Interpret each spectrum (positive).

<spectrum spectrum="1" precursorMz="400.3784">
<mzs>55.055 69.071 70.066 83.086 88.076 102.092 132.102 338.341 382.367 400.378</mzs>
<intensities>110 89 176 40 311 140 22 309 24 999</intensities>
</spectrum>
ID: C24H50NO3+; most likely C24H49NO3 as [M+H]+. No structure assigned. Likely class: Organonitrogen compounds. Collision energy 27.5.
Chance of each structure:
  CCCCCCCCC=CCCCCCCCCN(CCO)CCOCCO as [M+H]+ 0.34
  tris(2-hydroxyethyl)-[(Z)-octadec-9-enyl]azanium, CCCCCCCCC=CCCCCCCCC[N+](CCO)(CCO)CCO as [M]+ 0.04
  other 0.62
Peak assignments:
  55.055: C4H7+
  69.071: C5H9+
  70.066: C4H8N+
  83.086: C6H11+
  88.076: C4H10NO+
  102.092: C5H12NO+
  132.102: C6H14NO2+
  338.341: C22H44NO+ loss of C2H6O2
  382.367: C24H48NO2+ loss of H2O
  400.378: C24H50NO3+ precursor

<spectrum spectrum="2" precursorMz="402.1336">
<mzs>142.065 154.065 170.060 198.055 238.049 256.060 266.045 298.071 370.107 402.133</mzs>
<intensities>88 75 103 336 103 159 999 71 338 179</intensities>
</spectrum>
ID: Precursor loses CH4O to 370.107. Candidate ion formulas, none certain: C24H20NO5+ (score 0.85, explains 86%). Assuming C24H20NO5+: assigned ions: 370.107 C23H16NO4+, 298.071 C16H12NO5+, 266.045 C15H8NO4+, 256.060 C14H10NO4+, 238.049 C14H8NO3+, 198.055 C12H8NO2+, 170.060 C11H8NO+, 154.065 C11H8N+, 142.065 C10H8N+. Collision energy 27.5.

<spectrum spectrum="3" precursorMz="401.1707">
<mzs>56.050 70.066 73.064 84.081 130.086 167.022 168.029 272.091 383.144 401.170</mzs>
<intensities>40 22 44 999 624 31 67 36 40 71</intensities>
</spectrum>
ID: Candidate ion formulas, none certain: C21H25N2O6+ (score 0.67, explains 63%). If right, neutral C21H24N2O6, [M+H]+. Assuming C21H25N2O6+: peaks explained: 168.029 C7H6NO4+, 130.086 C6H12NO2+, 84.081 C5H10N+, 73.064 C4H9O+, 56.050 C3H6N+. Collision energy 27.5.

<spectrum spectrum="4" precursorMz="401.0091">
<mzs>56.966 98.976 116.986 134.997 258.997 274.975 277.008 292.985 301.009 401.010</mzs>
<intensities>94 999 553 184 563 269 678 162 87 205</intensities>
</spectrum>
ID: Probably not a sample metabolite as such: calcium adduct ion, CaC13H15NO9S+. Collision energy 27.5.

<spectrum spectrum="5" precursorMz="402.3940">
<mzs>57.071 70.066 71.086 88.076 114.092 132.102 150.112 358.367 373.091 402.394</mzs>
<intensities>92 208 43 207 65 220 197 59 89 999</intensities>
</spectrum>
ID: C24H52NO3+; most likely C24H52NO3 as [M]+. No structure assigned. Likely class: Organonitrogen compounds. Collision energy 27.5.
Chance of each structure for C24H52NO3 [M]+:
  tris(2-hydroxyethyl)-octadecylazanium, CCCCCCCCCCCCCCCCCC[N+](CCO)(CCO)CCO 0.40
  other 0.60
Peak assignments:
  57.071: C4H9+
  70.066: C4H8N+
  71.086: C5H11+
  88.076: C4H10NO+
  114.092: C6H12NO+
  132.102: C6H14NO2+
  150.112: C6H16NO3+
  402.394: C24H52NO3+ precursor

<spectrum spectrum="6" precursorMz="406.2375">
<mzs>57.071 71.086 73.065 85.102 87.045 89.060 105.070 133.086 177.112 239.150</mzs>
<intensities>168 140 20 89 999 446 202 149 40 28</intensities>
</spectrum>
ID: Fragments with one fitting formula: 133.086 C6H13O3+, 105.070 C8H9+, 89.060 C4H9O2+, 87.045 C4H7O2+, 85.102 C6H13+. Collision energy 27.5.

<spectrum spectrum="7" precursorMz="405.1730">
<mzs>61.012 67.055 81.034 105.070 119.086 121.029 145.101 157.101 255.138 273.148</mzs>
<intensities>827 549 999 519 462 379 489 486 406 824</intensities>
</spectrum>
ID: Ion formula probably C22H29O5S+. Collision energy 27.5.
Peak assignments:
  61.012: C2H5S+
  67.055: C5H7+
  81.034: C5H5O+
  105.070: C8H9+
  119.086: C9H11+
  121.029: C7H5O2+
  145.101: C11H13+
  157.101: C12H13+
  255.138: C17H19O2+ loss of C5H10O3S
  273.148: C17H21O3+ loss of C5H8O2S

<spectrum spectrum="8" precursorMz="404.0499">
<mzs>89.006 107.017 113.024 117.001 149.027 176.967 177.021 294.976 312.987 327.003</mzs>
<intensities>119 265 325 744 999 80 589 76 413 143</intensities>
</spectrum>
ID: Precursor loses C3H9NO2 to 312.987. Fragments with one fitting formula: 113.024 C5H5O3+. Collision energy 27.5.

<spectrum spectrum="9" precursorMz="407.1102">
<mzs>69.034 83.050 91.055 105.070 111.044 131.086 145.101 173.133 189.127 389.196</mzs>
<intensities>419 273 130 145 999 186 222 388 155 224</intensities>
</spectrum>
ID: Fragments with one fitting formula: 173.133 C13H17+, 145.101 C11H13+, 131.086 C10H11+, 111.044 C6H7O2+, 105.070 C8H9+, 91.055 C7H7+, 83.050 C5H7O+. Collision energy 27.5.

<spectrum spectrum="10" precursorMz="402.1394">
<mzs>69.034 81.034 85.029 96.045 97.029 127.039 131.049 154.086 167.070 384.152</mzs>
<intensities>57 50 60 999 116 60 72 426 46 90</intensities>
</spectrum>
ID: Ion formula probably C17H24NO10+. Collision energy 27.5.
Peak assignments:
  69.034: C4H5O+
  81.034: C5H5O+
  85.029: C4H5O2+
  96.045: C5H6NO+
  97.029: C5H5O2+
  127.039: C6H7O3+
  131.049: C9H7O+
  154.086: C8H12NO2+
  167.070: C9H11O3+

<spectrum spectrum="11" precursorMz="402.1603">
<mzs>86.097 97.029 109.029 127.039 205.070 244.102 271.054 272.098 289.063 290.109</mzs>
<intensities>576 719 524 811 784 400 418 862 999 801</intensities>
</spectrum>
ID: Ion formula probably C14H28NO12+. Collision energy 27.5.
Peak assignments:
  97.029: C5H5O2+
  109.029: C6H5O2+
  127.039: C6H7O3+
  205.070: C8H13O6+ loss of C6H15NO6
  244.102: C7H18NO8+ loss of C7H10O4
  272.098: C8H18NO9+ loss of C6H10O3
  290.109: C8H20NO10+ loss of C6H8O2

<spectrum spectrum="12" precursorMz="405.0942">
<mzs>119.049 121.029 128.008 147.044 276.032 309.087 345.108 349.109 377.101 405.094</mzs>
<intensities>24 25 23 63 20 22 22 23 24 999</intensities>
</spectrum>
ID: Precursor loses CO to 377.101. Collision energy 27.5.

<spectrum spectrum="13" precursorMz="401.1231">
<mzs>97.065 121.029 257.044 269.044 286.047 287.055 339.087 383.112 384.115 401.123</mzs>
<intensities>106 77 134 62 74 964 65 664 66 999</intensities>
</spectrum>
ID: C21H21O8+; most likely C21H20O8 as [M+H]+. No structure assigned. Collision energy 27.5.
Peak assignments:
  97.065: C6H9O+
  121.029: C7H5O2+
  257.044: C14H9O5+ loss of C7H12O3
  287.055: C15H11O6+ loss of C6H10O2
  339.087: C19H15O6+ loss of C2H6O2
  383.112: C21H19O7+ loss of H2O
  401.123: C21H21O8+ precursor

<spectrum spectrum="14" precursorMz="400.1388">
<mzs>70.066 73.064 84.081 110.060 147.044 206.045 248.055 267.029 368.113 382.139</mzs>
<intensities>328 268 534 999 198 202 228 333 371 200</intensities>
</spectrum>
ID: C21H22NO7+; most likely C21H21NO7 as [M+H]+. No structure assigned. Collision energy 27.5.
Peak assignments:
  70.066: C4H8N+
  73.064: C4H9O+
  84.081: C5H10N+
  110.060: C6H8NO+
  147.044: C9H7O2+
  206.045: C10H8NO4+ loss of C11H14O3
  248.055: C12H10NO5+ loss of C9H12O2
  368.113: C20H18NO6+ loss of CH4O

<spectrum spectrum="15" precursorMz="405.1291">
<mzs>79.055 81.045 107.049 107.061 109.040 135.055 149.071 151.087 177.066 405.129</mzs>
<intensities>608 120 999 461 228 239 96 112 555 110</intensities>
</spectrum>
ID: Ion formula probably C19H21N2O8+. Collision energy 27.5.
Peak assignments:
  79.055: C6H7+
  81.045: C4H5N2+
  107.049: C7H7O+
  107.061: C6H7N2+
  109.040: C5H5N2O+
  135.055: C7H7N2O+
  149.071: C8H9N2O+
  151.087: C8H11N2O+
  177.066: C9H9N2O2+
  405.129: C19H21N2O8+ precursor

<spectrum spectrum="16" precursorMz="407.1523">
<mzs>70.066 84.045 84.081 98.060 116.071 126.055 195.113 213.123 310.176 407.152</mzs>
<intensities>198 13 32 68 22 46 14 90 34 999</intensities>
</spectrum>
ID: Fragments with one fitting formula: 126.055 C6H8NO2+, 116.071 C5H10NO2+, 98.060 C5H8NO+, 84.045 C4H6NO+. Collision energy 27.5.

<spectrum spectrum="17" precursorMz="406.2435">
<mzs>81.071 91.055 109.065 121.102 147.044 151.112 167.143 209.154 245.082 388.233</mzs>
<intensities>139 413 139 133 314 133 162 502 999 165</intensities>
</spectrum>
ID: C19H36NO8+; most likely C19H32O8 as [M+NH4]+. No structure assigned. Collision energy 27.5.
Peak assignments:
  81.071: C6H9+
  91.055: C7H7+
  109.065: C7H9O+
  121.102: C9H13+
  147.044: C9H7O2+
  151.112: C10H15O+
  167.143: C11H19O+
  209.154: C13H21O2+ loss of C6H15NO6
  388.233: C19H34NO7+ loss of H2O

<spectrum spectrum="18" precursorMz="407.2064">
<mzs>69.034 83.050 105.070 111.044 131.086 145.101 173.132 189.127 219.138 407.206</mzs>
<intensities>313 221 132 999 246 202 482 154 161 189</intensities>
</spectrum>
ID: C22H31O7+; most likely C22H30O7 as [M+H]+. No structure assigned. Collision energy 27.5.
Peak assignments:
  69.034: C4H5O+
  83.050: C5H7O+
  105.070: C8H9+
  111.044: C6H7O2+
  131.086: C10H11+
  145.101: C11H13+
  173.132: C13H17+
  189.127: C13H17O+
  219.138: C14H19O2+ loss of C8H12O5
  407.206: C22H31O7+ precursor

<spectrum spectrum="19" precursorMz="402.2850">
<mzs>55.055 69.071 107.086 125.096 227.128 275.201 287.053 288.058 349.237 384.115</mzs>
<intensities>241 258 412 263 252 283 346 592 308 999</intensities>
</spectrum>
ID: Ion formula probably C21H40NO6+. Collision energy 27.5.
Peak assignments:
  55.055: C4H7+
  69.071: C5H9+
  107.086: C8H11+
  125.096: C8H13O+
  227.128: C12H19O4+ loss of C9H21NO2
  275.201: C18H27O2+ loss of C3H13NO4
  349.237: C21H33O4+ loss of 2 H2O + NH3

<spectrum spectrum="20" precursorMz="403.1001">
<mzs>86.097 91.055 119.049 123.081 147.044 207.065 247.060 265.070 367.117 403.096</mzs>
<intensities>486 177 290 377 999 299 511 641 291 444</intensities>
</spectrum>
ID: Fragments with one fitting formula: 123.081 C8H11O+, 91.055 C7H7+, 86.097 C5H12N+. Collision energy 27.5.

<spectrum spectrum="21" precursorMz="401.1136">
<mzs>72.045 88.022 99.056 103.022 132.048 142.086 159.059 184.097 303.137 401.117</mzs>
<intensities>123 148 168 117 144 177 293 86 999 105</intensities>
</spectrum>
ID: [M+H]+ of C13H25N2O8PS; best candidate, uncertain: S-acetylphosphopantotheine, CC(=O)SCCNC(=O)CCNC(=O)C(O)C(C)(C)COP(=O)(O)O. Likely class: Carboxylic acids and derivatives. Collision energy 27.5.
Chance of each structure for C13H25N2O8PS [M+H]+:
  S-acetylphosphopantotheine, CC(=O)SCCNC(=O)CCNC(=O)C(O)C(C)(C)COP(=O)(O)O 0.69
  other 0.31
Peak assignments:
  72.045: C3H6NO+
  88.022: C3H6NS+
  99.056: C4H7N2O+
  103.022: C4H7OS+
  132.048: C5H10NOS+
  142.086: C7H12NO2+
  159.059: C6H11N2OS+
  184.097: C9H14NO3+
  303.137: C13H23N2O4S+ loss of H3PO4
  401.117: C13H26N2O8PS+ precursor

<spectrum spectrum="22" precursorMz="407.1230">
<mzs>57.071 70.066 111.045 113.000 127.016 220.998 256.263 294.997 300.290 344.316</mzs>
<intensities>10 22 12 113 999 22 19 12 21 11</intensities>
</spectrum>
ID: Candidate ion formulas, none certain: C18H25NaO7P+ (score 0.38, explains 68%); C13H29O10P2+ (score 0.23, explains 68%). Collision energy 27.5.

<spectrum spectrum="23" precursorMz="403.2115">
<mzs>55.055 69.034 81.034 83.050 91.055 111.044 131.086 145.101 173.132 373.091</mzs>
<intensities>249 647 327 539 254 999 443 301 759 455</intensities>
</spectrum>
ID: C23H31O6+; most likely C23H30O6 as [M+H]+. No structure assigned. Collision energy 27.5.
Peak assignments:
  55.055: C4H7+
  69.034: C4H5O+
  81.034: C5H5O+
  83.050: C5H7O+
  91.055: C7H7+
  111.044: C6H7O2+
  131.086: C10H11+
  145.101: C11H13+
  173.132: C13H17+

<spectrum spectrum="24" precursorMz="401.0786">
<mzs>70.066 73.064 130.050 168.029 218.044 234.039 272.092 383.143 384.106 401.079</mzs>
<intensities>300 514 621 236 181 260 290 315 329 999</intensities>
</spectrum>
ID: Fragments with one fitting formula: 130.050 C5H8NO3+. Collision energy 27.5.

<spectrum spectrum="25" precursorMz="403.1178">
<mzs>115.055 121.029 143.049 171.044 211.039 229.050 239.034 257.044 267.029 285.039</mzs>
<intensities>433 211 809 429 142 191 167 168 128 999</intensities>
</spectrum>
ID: Ion formula probably C24H19O6+. Collision energy 27.5.
Peak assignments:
  115.055: C9H7+
  121.029: C7H5O2+
  143.049: C10H7O+
  171.044: C11H7O2+
  211.039: C13H7O3+ loss of C11H12O3
  229.050: C13H9O4+ loss of C11H10O2
  257.044: C14H9O5+ loss of C10H10O
  285.039: C15H9O6+ loss of C9H10

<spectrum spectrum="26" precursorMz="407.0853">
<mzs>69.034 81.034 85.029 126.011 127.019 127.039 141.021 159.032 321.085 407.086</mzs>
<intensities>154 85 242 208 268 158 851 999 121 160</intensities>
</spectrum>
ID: Precursor loses C3H2O3 to 321.085. Fragments with one fitting formula: 127.039 C6H7O3+, 85.029 C4H5O2+, 81.034 C5H5O+. Candidate ion formulas, none certain: C14H20N2O10P+ (score 0.21, explains 92%). Collision energy 27.5.

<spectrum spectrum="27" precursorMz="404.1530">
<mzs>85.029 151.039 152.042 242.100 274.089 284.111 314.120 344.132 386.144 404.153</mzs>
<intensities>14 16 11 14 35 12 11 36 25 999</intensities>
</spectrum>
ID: Precursor loses H2O to 386.144, C2H4O2 to 344.132, C6H10O5 to 242.100. Candidate ion formulas, none certain: C15H27NNaO10+ (score 0.60, explains 79%); C21H26NO5S+ (score 0.39, explains 83%). If right, neutral C15H27NO10, [M+Na]+. Assuming C15H27NNaO10+: peaks explained: 386.144 C15H25NNaO9+, 344.132 C13H23NNaO8+, 284.111 C11H19NNaO6+, 274.089 C9H17NNaO7+, 242.100 C9H17NNaO5+, 151.039 C8H7O3+, 85.029 C4H5O2+. Collision energy 27.5.

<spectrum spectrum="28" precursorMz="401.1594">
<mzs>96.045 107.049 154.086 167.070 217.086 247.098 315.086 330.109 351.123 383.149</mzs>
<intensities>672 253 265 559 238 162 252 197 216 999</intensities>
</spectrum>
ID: [M+H-H2O]+ of C22H26O8; best candidate, uncertain: syringaresinol, COc1cc(C2OCC3C(c4cc(OC)c(O)c(OC)c4)OCC23)cc(OC)c1O. Collision energy 27.5.
Chance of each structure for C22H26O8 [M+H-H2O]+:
  syringaresinol, COc1cc(C2OCC3C(c4cc(OC)c(O)c(OC)c4)OCC23)cc(OC)c1O 0.52
  other 0.48
Peak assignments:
  107.049: C7H7O+
  167.070: C9H11O3+
  217.086: C13H13O3+ loss of C9H12O4
  247.098: C14H15O4+ loss of C8H10O3
  315.086: C17H15O6+ loss of C5H10O
  330.109: C18H18O6+•
  351.123: C21H19O5+ loss of CH6O2
  383.149: C22H23O6+ loss of H2O

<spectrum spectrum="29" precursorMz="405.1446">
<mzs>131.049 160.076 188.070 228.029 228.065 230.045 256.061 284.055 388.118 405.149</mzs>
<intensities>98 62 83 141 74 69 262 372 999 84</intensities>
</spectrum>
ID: Ion formula probably C23H21N2O5+. Collision energy 27.5.
Peak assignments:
  131.049: C9H7O+
  160.076: C10H10NO+
  188.070: C11H10NO2+
  230.045: C12H8NO4+ loss of C11H13NO
  256.061: C14H10NO4+ loss of C9H11NO
  284.055: C15H10NO5+ loss of C8H11N
  388.118: C23H18NO5+ loss of NH3
  405.149: C23H21N2O5+ precursor

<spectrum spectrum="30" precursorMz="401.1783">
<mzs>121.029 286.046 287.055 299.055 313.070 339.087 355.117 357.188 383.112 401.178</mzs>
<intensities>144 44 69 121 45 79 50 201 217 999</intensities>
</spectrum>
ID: Precursor loses CO2 to 357.188. Collision energy 27.5.

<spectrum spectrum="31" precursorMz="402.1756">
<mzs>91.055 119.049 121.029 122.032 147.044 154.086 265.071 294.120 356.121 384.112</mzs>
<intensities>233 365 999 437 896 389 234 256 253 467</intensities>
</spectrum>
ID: Ion formula probably C18H28NO9+. Collision energy 27.5.
Peak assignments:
  91.055: C7H7+
  119.049: C8H7O+
  121.029: C7H5O2+
  147.044: C9H7O2+
  154.086: C8H12NO2+

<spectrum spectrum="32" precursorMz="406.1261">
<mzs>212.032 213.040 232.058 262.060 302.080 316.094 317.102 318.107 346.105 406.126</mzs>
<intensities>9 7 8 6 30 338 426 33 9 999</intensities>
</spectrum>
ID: Ion formula probably C21H21NNaO6+. Collision energy 27.5.
Chance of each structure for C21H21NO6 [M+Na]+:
  COc1ccc(C2(O)c3c(ccc(C=CC(C)=O)c3O)NC(=O)C2OC)cc1 0.11
  other 0.89
Peak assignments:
  302.080: C17H13NNaO3+ loss of C4H8O3
  316.094: C18H15NNaO3+ loss of C3H6O3
  317.102: C17H17O6+ loss of C4H4NNa
  406.126: C21H21NNaO6+ precursor

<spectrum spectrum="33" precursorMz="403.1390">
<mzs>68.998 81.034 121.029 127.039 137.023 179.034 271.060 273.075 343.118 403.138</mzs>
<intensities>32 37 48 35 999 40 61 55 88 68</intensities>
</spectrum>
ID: C21H23O8+; most likely C21H22O8 as [M+H]+. No structure assigned. Collision energy 27.5.
Peak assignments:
  121.029: C7H5O2+
  137.023: C7H5O3+
  179.034: C9H7O4+
  271.060: C15H11O5+ loss of C6H12O3
  273.075: C15H13O5+ loss of C6H10O3
  343.118: C19H19O6+ loss of C2H4O2
  403.138: C21H23O8+ precursor

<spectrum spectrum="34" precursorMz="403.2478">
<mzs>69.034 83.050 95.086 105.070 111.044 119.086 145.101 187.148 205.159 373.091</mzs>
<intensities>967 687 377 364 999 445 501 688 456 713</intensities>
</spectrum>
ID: C24H35O5+; most likely C24H34O5 as [M+H]+. No structure assigned. Collision energy 27.5.
Peak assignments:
  69.034: C4H5O+
  83.050: C5H7O+
  95.086: C7H11+
  105.070: C8H9+
  111.044: C6H7O2+
  119.086: C9H11+
  145.101: C11H13+
  187.148: C14H19+
  205.159: C14H21O+ loss of C10H14O4

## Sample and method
Study organism: Scutellaria barbata
Acquired on: Q Exactive
Study: Reference metabolome of Scutellaria barbata, several tissues, redundant spectra removed
